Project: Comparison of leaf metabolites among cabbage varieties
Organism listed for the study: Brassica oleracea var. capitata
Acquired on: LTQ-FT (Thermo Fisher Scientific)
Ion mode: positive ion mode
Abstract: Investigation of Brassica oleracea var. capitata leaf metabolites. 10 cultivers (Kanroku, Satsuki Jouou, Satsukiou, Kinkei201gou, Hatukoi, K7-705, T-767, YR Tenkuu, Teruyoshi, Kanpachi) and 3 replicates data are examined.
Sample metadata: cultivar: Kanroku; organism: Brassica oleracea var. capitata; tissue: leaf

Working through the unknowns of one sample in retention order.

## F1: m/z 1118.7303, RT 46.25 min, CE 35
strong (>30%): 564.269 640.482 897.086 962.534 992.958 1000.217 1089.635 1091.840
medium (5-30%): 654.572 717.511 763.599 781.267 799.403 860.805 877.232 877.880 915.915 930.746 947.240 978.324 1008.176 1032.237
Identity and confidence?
Best ion formula, uncertain: C60H96N9O11+. This ion alone may not settle the call. Some main peaks are unassigned, so the spectrum may be mixed.

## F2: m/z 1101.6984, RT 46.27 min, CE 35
strong (>30%): 647.241 665.215 [C31H33N6O11+] 1083.527
medium (5-30%): 485.256 486.370 607.269 891.409 892.410 970.440 1043.441
weak (<5%): 339.362 504.340 514.226 632.302 745.312 988.651 1073.439
What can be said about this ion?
[M+H]+ of C60H92N8O11; a weak lead is Aureobasidin A, CCC(C)C1NC(=O)C2CCCN2C(=O)C(Cc2ccccc2)N(C)C(=O)C(Cc2ccccc2)NC(=O)C(C(C)C)N(C)C(=O)C(C(C)CC)OC(=O)C(C(C)(C)O)N(C)C(=O)C(CC(C)C)NC(=O)C(C(C)C)N(C)C1=O or something close to it. This scan alone may not settle the call.
Ranked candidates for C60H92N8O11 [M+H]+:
Aureobasidin A, CCC(C)C1NC(=O)C2CCCN2C(=O)C(Cc2ccccc2)N(C)C(=O)C(Cc2ccccc2)NC(=O)C(C(C)C)N(C)C(=O)C(C(C)CC)OC(=O)C(C(C)(C)O)N(C)C(=O)C(CC(C)C)NC(=O)C(C(C)C)N(C)C1=O (52%)
CCC(C)C1OC(=O)C(C(C)(C)O)N(C)C(=O)C(CC(C)C)NC(=O)C(C(C)C)N(C)C(=O)C(CC(C)C)NC(=O)C2CCCN2C(=O)C(Cc2ccccc2)N(C)C(=O)C(Cc2ccccc2)NC(=O)C(C(C)C)N(C)C1=O (4%)
none of these (44%)

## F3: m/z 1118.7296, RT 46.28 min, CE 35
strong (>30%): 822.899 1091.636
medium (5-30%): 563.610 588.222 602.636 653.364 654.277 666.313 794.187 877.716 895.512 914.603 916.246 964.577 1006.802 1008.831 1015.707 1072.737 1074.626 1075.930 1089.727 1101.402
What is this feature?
Best ion formula, uncertain: C60H96N9O11+. This ion alone may not settle the call. Some main peaks are unassigned, so the spectrum may be mixed.

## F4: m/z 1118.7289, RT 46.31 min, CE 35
strong (>30%): 691.598 894.615 895.635 956.594 962.530 [C49H72N9O11+] 1007.737 1008.640 1091.386
medium (5-30%): 431.358 602.289 650.575 669.465 749.771 763.408 768.818 780.236 799.371 835.475 946.402 975.253 992.424 1031.553
What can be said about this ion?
Best ion formula, uncertain: C60H96N9O11+. This ion alone may not settle the call.

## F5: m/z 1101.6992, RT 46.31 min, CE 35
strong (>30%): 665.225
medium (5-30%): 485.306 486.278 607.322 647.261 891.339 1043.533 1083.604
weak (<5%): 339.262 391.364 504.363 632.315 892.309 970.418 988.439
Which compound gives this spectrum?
[M+H]+ of C60H92N8O11; a weak lead is Aureobasidin A, CCC(C)C1NC(=O)C2CCCN2C(=O)C(Cc2ccccc2)N(C)C(=O)C(Cc2ccccc2)NC(=O)C(C(C)C)N(C)C(=O)C(C(C)CC)OC(=O)C(C(C)(C)O)N(C)C(=O)C(CC(C)C)NC(=O)C(C(C)C)N(C)C1=O or something close to it. This scan alone may not settle the call.
Ranked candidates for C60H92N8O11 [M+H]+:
Aureobasidin A, CCC(C)C1NC(=O)C2CCCN2C(=O)C(Cc2ccccc2)N(C)C(=O)C(Cc2ccccc2)NC(=O)C(C(C)C)N(C)C(=O)C(C(C)CC)OC(=O)C(C(C)(C)O)N(C)C(=O)C(CC(C)C)NC(=O)C(C(C)C)N(C)C1=O (52%)
CCC(C)C1OC(=O)C(C(C)(C)O)N(C)C(=O)C(CC(C)C)NC(=O)C(C(C)C)N(C)C(=O)C(CC(C)C)NC(=O)C2CCCN2C(=O)C(Cc2ccccc2)N(C)C(=O)C(Cc2ccccc2)NC(=O)C(C(C)C)N(C)C1=O (9%)
CCC(C)C1NC(=O)C2CCCN2C(=O)C(Cc2ccccc2)N(C)C(=O)C(Cc2ccccc2)NC(=O)C(C(C)C)N(C)C(=O)C(C(C)CC)OC(=O)C(C(O)CC)N(C)C(=O)C(CC(C)C)NC(=O)C(C(C)C)N(C)C1=O (5%)
CCC(C)C1N=C(O)C2CCCN2C(=O)C(C(O)c2ccccc2)N(C)C(=O)C(Cc2ccccc2)N=C(O)C(C(C)C)N(C)C(=O)C(C(C)CC)OC(=O)C(C(C)C)N(C)C(=O)C(CC(C)C)N=C(O)C(C(C)C)N(C)C1=O (4%)
none of these (30%)

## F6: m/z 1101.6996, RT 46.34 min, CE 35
strong (>30%): 647.309 665.189 [C29H29N8O11+] 1083.633
medium (5-30%): 339.177 485.246 486.220 607.312 891.677 970.430 988.491 1043.390
weak (<5%): 391.171 504.243 536.371 598.232 632.269 745.171 834.434 859.237 892.593 1073.350
What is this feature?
[M+H]+ of C60H92N8O11; a weak lead is Aureobasidin A, CCC(C)C1NC(=O)C2CCCN2C(=O)C(Cc2ccccc2)N(C)C(=O)C(Cc2ccccc2)NC(=O)C(C(C)C)N(C)C(=O)C(C(C)CC)OC(=O)C(C(C)(C)O)N(C)C(=O)C(CC(C)C)NC(=O)C(C(C)C)N(C)C1=O or something close to it. This scan alone may not settle the call.
Ranked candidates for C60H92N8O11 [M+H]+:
Aureobasidin A, CCC(C)C1NC(=O)C2CCCN2C(=O)C(Cc2ccccc2)N(C)C(=O)C(Cc2ccccc2)NC(=O)C(C(C)C)N(C)C(=O)C(C(C)CC)OC(=O)C(C(C)(C)O)N(C)C(=O)C(CC(C)C)NC(=O)C(C(C)C)N(C)C1=O (52%)
CCC(C)C1OC(=O)C(C(C)(C)O)N(C)C(=O)C(CC(C)C)NC(=O)C(C(C)C)N(C)C(=O)C(CC(C)C)NC(=O)C2CCCN2C(=O)C(Cc2ccccc2)N(C)C(=O)C(Cc2ccccc2)NC(=O)C(C(C)C)N(C)C1=O (8%)
none of these (40%)

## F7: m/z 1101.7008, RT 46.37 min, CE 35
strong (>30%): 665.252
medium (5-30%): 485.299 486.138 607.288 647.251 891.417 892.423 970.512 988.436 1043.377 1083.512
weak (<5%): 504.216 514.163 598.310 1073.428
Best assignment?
[M+H]+ of C60H92N8O11; a weak lead is Aureobasidin A, CCC(C)C1NC(=O)C2CCCN2C(=O)C(Cc2ccccc2)N(C)C(=O)C(Cc2ccccc2)NC(=O)C(C(C)C)N(C)C(=O)C(C(C)CC)OC(=O)C(C(C)(C)O)N(C)C(=O)C(CC(C)C)NC(=O)C(C(C)C)N(C)C1=O or something close to it. This scan alone may not settle the call.
Ranked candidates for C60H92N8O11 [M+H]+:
Aureobasidin A, CCC(C)C1NC(=O)C2CCCN2C(=O)C(Cc2ccccc2)N(C)C(=O)C(Cc2ccccc2)NC(=O)C(C(C)C)N(C)C(=O)C(C(C)CC)OC(=O)C(C(C)(C)O)N(C)C(=O)C(CC(C)C)NC(=O)C(C(C)C)N(C)C1=O (52%)
CCC(C)C1OC(=O)C(C(C)(C)O)N(C)C(=O)C(CC(C)C)NC(=O)C(C(C)C)N(C)C(=O)C(CC(C)C)NC(=O)C2CCCN2C(=O)C(Cc2ccccc2)N(C)C(=O)C(Cc2ccccc2)NC(=O)C(C(C)C)N(C)C1=O (8%)
none of these (40%)

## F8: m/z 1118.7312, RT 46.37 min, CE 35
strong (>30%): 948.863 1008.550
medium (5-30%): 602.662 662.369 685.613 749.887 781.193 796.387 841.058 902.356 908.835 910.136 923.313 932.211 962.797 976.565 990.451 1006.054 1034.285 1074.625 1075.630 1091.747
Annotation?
Best ion formula, uncertain: C60H96N9O11+. This ion alone may not settle the call. Some main peaks are unassigned, so the spectrum may be mixed.

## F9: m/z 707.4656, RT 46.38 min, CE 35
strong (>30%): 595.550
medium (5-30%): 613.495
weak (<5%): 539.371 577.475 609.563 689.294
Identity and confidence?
Best ion formula, uncertain: C38H69NaO8P+. This ion alone may not settle the call. Some main peaks are unassigned, so the spectrum may be mixed.

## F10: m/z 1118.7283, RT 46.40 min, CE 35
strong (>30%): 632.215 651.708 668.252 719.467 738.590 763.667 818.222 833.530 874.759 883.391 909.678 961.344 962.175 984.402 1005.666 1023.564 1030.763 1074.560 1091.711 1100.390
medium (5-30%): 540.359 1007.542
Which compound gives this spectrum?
Best ion formula, uncertain: C60H96N9O11+. This ion alone may not settle the call. Some main peaks are unassigned, so the spectrum may be mixed.

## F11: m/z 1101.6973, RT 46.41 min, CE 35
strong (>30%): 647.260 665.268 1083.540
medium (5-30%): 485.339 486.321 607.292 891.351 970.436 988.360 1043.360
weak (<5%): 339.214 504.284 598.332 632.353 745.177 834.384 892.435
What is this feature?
[M+H]+ of C60H92N8O11; a weak lead is Aureobasidin A, CCC(C)C1NC(=O)C2CCCN2C(=O)C(Cc2ccccc2)N(C)C(=O)C(Cc2ccccc2)NC(=O)C(C(C)C)N(C)C(=O)C(C(C)CC)OC(=O)C(C(C)(C)O)N(C)C(=O)C(CC(C)C)NC(=O)C(C(C)C)N(C)C1=O or something close to it. This scan alone may not settle the call.
Ranked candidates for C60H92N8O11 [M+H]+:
Aureobasidin A, CCC(C)C1NC(=O)C2CCCN2C(=O)C(Cc2ccccc2)N(C)C(=O)C(Cc2ccccc2)NC(=O)C(C(C)C)N(C)C(=O)C(C(C)CC)OC(=O)C(C(C)(C)O)N(C)C(=O)C(CC(C)C)NC(=O)C(C(C)C)N(C)C1=O (52%)
CCC(C)C1OC(=O)C(C(C)(C)O)N(C)C(=O)C(CC(C)C)NC(=O)C(C(C)C)N(C)C(=O)C(CC(C)C)NC(=O)C2CCCN2C(=O)C(Cc2ccccc2)N(C)C(=O)C(Cc2ccccc2)NC(=O)C(C(C)C)N(C)C1=O (6%)
none of these (42%)

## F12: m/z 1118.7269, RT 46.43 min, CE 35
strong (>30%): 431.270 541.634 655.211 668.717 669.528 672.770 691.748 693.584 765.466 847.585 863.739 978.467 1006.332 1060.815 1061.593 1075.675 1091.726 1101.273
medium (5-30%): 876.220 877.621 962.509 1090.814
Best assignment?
Best ion formula, uncertain: C60H96N9O11+. This ion alone may not settle the call. Some main peaks are unassigned, so the spectrum may be mixed.

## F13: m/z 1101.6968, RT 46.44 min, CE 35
strong (>30%): 665.230 [C30H33N8O10+]
medium (5-30%): 485.262 486.235 607.212 647.277 891.319 892.466 970.414 1043.398 1083.544
weak (<5%): 339.178 504.200 536.141 598.224 632.397 834.264
Best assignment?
[M+H]+ of C60H92N8O11; a weak lead is Aureobasidin A, CCC(C)C1NC(=O)C2CCCN2C(=O)C(Cc2ccccc2)N(C)C(=O)C(Cc2ccccc2)NC(=O)C(C(C)C)N(C)C(=O)C(C(C)CC)OC(=O)C(C(C)(C)O)N(C)C(=O)C(CC(C)C)NC(=O)C(C(C)C)N(C)C1=O or something close to it. This scan alone may not settle the call.
Ranked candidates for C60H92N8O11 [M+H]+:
Aureobasidin A, CCC(C)C1NC(=O)C2CCCN2C(=O)C(Cc2ccccc2)N(C)C(=O)C(Cc2ccccc2)NC(=O)C(C(C)C)N(C)C(=O)C(C(C)CC)OC(=O)C(C(C)(C)O)N(C)C(=O)C(CC(C)C)NC(=O)C(C(C)C)N(C)C1=O (52%)
CCC(C)C1OC(=O)C(C(C)(C)O)N(C)C(=O)C(CC(C)C)NC(=O)C(C(C)C)N(C)C(=O)C(CC(C)C)NC(=O)C2CCCN2C(=O)C(Cc2ccccc2)N(C)C(=O)C(Cc2ccccc2)NC(=O)C(C(C)C)N(C)C1=O (9%)
CCC(C)C1NC(=O)C2CCCN2C(=O)C(Cc2ccccc2)N(C)C(=O)C(Cc2ccccc2)NC(=O)C(C(C)C)N(C)C(=O)C(C(C)CC)OC(=O)C(C(O)CC)N(C)C(=O)C(CC(C)C)NC(=O)C(C(C)C)N(C)C1=O (5%)
CCC(C)C1N=C(O)C2CCCN2C(=O)C(C(O)c2ccccc2)N(C)C(=O)C(Cc2ccccc2)N=C(O)C(C(C)C)N(C)C(=O)C(C(C)CC)OC(=O)C(C(C)C)N(C)C(=O)C(CC(C)C)N=C(O)C(C(C)C)N(C)C1=O (4%)
none of these (30%)

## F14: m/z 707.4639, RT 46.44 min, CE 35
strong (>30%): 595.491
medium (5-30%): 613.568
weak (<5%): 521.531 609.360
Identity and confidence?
Best ion formula, uncertain: C38H69NaO8P+. This ion alone may not settle the call.

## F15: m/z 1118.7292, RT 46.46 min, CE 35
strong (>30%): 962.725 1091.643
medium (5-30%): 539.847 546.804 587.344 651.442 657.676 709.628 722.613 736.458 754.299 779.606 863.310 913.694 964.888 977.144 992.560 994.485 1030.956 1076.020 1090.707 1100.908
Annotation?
Best ion formula, uncertain: C60H96N9O11+. This ion alone may not settle the call. Some main peaks are unassigned, so the spectrum may be mixed.

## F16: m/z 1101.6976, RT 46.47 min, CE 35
strong (>30%): 665.292
medium (5-30%): 485.267 486.267 504.270 607.241 647.267 891.380 892.382 970.545 [C54H76N5O11+] 1043.437 1083.659
weak (<5%): 339.399 [C24H51+] 632.286 988.433
Identity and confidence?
[M+H]+ of C60H92N8O11; a weak lead is Aureobasidin A, CCC(C)C1NC(=O)C2CCCN2C(=O)C(Cc2ccccc2)N(C)C(=O)C(Cc2ccccc2)NC(=O)C(C(C)C)N(C)C(=O)C(C(C)CC)OC(=O)C(C(C)(C)O)N(C)C(=O)C(CC(C)C)NC(=O)C(C(C)C)N(C)C1=O or something close to it. This scan alone may not settle the call.
Ranked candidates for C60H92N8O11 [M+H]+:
Aureobasidin A, CCC(C)C1NC(=O)C2CCCN2C(=O)C(Cc2ccccc2)N(C)C(=O)C(Cc2ccccc2)NC(=O)C(C(C)C)N(C)C(=O)C(C(C)CC)OC(=O)C(C(C)(C)O)N(C)C(=O)C(CC(C)C)NC(=O)C(C(C)C)N(C)C1=O (52%)
CCC(C)C1OC(=O)C(C(C)(C)O)N(C)C(=O)C(CC(C)C)NC(=O)C(C(C)C)N(C)C(=O)C(CC(C)C)NC(=O)C2CCCN2C(=O)C(Cc2ccccc2)N(C)C(=O)C(Cc2ccccc2)NC(=O)C(C(C)C)N(C)C1=O (9%)
CCC(C)C1NC(=O)C2CCCN2C(=O)C(Cc2ccccc2)N(C)C(=O)C(Cc2ccccc2)NC(=O)C(C(C)C)N(C)C(=O)C(C(C)CC)OC(=O)C(C(O)CC)N(C)C(=O)C(CC(C)C)NC(=O)C(C(C)C)N(C)C1=O (5%)
CCC(C)C1N=C(O)C2CCCN2C(=O)C(C(O)c2ccccc2)N(C)C(=O)C(Cc2ccccc2)N=C(O)C(C(C)C)N(C)C(=O)C(C(C)CC)OC(=O)C(C(C)C)N(C)C(=O)C(CC(C)C)N=C(O)C(C(C)C)N(C)C1=O (4%)
none of these (30%)

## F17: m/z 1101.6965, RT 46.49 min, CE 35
strong (>30%): 647.217 [C30H31N8O9+] 665.318 1083.625
medium (5-30%): 485.255 486.204 607.204 [C30H31N4O10+] 891.368 892.371 970.436 1043.423
weak (<5%): 339.291 [C21H39O3+] 504.147 514.238 598.376 745.217 834.295 988.202
Best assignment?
[M+H]+ of C60H92N8O11; a weak lead is Aureobasidin A, CCC(C)C1NC(=O)C2CCCN2C(=O)C(Cc2ccccc2)N(C)C(=O)C(Cc2ccccc2)NC(=O)C(C(C)C)N(C)C(=O)C(C(C)CC)OC(=O)C(C(C)(C)O)N(C)C(=O)C(CC(C)C)NC(=O)C(C(C)C)N(C)C1=O or something close to it. This scan alone may not settle the call.
Ranked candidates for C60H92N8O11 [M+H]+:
Aureobasidin A, CCC(C)C1NC(=O)C2CCCN2C(=O)C(Cc2ccccc2)N(C)C(=O)C(Cc2ccccc2)NC(=O)C(C(C)C)N(C)C(=O)C(C(C)CC)OC(=O)C(C(C)(C)O)N(C)C(=O)C(CC(C)C)NC(=O)C(C(C)C)N(C)C1=O (52%)
CCC(C)C1OC(=O)C(C(C)(C)O)N(C)C(=O)C(CC(C)C)NC(=O)C(C(C)C)N(C)C(=O)C(CC(C)C)NC(=O)C2CCCN2C(=O)C(Cc2ccccc2)N(C)C(=O)C(Cc2ccccc2)NC(=O)C(C(C)C)N(C)C1=O (9%)
CCC(C)C1NC(=O)C2CCCN2C(=O)C(Cc2ccccc2)N(C)C(=O)C(Cc2ccccc2)NC(=O)C(C(C)C)N(C)C(=O)C(C(C)CC)OC(=O)C(C(O)CC)N(C)C(=O)C(CC(C)C)NC(=O)C(C(C)C)N(C)C1=O (5%)
CCC(C)C1N=C(O)C2CCCN2C(=O)C(C(O)c2ccccc2)N(C)C(=O)C(Cc2ccccc2)N=C(O)C(C(C)C)N(C)C(=O)C(C(C)CC)OC(=O)C(C(C)C)N(C)C(=O)C(CC(C)C)N=C(O)C(C(C)C)N(C)C1=O (4%)
none of these (30%)

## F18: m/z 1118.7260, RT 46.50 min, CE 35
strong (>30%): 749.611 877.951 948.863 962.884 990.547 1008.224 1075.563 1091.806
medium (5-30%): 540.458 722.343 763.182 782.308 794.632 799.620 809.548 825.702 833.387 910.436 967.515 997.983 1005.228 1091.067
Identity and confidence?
Best ion formula, uncertain: C60H96N9O11+. This ion alone may not settle the call. Some main peaks are unassigned, so the spectrum may be mixed.

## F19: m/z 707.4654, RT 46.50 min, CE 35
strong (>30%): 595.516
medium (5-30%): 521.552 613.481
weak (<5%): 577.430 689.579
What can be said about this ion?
Best ion formula, uncertain: C38H69NaO8P+. This ion alone may not settle the call. Some main peaks are unassigned, so the spectrum may be mixed.

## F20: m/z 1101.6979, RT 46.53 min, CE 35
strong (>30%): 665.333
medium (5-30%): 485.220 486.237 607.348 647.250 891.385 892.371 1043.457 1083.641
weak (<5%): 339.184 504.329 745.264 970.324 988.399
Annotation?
[M+H]+ of C60H92N8O11; a weak lead is Aureobasidin A, CCC(C)C1NC(=O)C2CCCN2C(=O)C(Cc2ccccc2)N(C)C(=O)C(Cc2ccccc2)NC(=O)C(C(C)C)N(C)C(=O)C(C(C)CC)OC(=O)C(C(C)(C)O)N(C)C(=O)C(CC(C)C)NC(=O)C(C(C)C)N(C)C1=O or something close to it. This scan alone may not settle the call.
Ranked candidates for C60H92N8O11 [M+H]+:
Aureobasidin A, CCC(C)C1NC(=O)C2CCCN2C(=O)C(Cc2ccccc2)N(C)C(=O)C(Cc2ccccc2)NC(=O)C(C(C)C)N(C)C(=O)C(C(C)CC)OC(=O)C(C(C)(C)O)N(C)C(=O)C(CC(C)C)NC(=O)C(C(C)C)N(C)C1=O (52%)
CCC(C)C1OC(=O)C(C(C)(C)O)N(C)C(=O)C(CC(C)C)NC(=O)C(C(C)C)N(C)C(=O)C(CC(C)C)NC(=O)C2CCCN2C(=O)C(Cc2ccccc2)N(C)C(=O)C(Cc2ccccc2)NC(=O)C(C(C)C)N(C)C1=O (8%)
none of these (40%)

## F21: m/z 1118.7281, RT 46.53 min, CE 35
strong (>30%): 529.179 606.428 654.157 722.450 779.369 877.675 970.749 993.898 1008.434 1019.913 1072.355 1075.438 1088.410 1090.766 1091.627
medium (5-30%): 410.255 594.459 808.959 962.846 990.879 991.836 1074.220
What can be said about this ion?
Best ion formula, uncertain: C60H96N9O11+. This ion alone may not settle the call. Some main peaks are unassigned, so the spectrum may be mixed.

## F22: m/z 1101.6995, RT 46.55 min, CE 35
strong (>30%): 665.197 [C29H29N8O11+]
medium (5-30%): 339.148 485.274 486.351 607.365 647.279 891.309 892.262 970.376 1043.462 1083.667
weak (<5%): 391.392 988.553
Best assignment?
[M+H]+ of C60H92N8O11; a weak lead is Aureobasidin A, CCC(C)C1NC(=O)C2CCCN2C(=O)C(Cc2ccccc2)N(C)C(=O)C(Cc2ccccc2)NC(=O)C(C(C)C)N(C)C(=O)C(C(C)CC)OC(=O)C(C(C)(C)O)N(C)C(=O)C(CC(C)C)NC(=O)C(C(C)C)N(C)C1=O or something close to it. This scan alone may not settle the call.
Ranked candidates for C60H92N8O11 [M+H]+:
Aureobasidin A, CCC(C)C1NC(=O)C2CCCN2C(=O)C(Cc2ccccc2)N(C)C(=O)C(Cc2ccccc2)NC(=O)C(C(C)C)N(C)C(=O)C(C(C)CC)OC(=O)C(C(C)(C)O)N(C)C(=O)C(CC(C)C)NC(=O)C(C(C)C)N(C)C1=O (52%)
CCC(C)C1OC(=O)C(C(C)(C)O)N(C)C(=O)C(CC(C)C)NC(=O)C(C(C)C)N(C)C(=O)C(CC(C)C)NC(=O)C2CCCN2C(=O)C(Cc2ccccc2)N(C)C(=O)C(Cc2ccccc2)NC(=O)C(C(C)C)N(C)C1=O (8%)
CCC(C)C1NC(=O)C2CCCN2C(=O)C(Cc2ccccc2)N(C)C(=O)C(Cc2ccccc2)NC(=O)C(C(C)C)N(C)C(=O)C(C(C)CC)OC(=O)C(C(O)CC)N(C)C(=O)C(CC(C)C)NC(=O)C(C(C)C)N(C)C1=O (5%)
CCC(C)C1NC(=O)C2CCCN2C(=O)C(Cc2ccccc2)N(C)C(=O)C(Cc2ccccc2)NC(=O)C(C(C)C)N(C)C(=O)C(C(C)CC)OC(=O)C(C(C)CO)N(C)C(=O)C(CC(C)C)NC(=O)C(C(C)C)N(C)C1=O (3%)
none of these (32%)
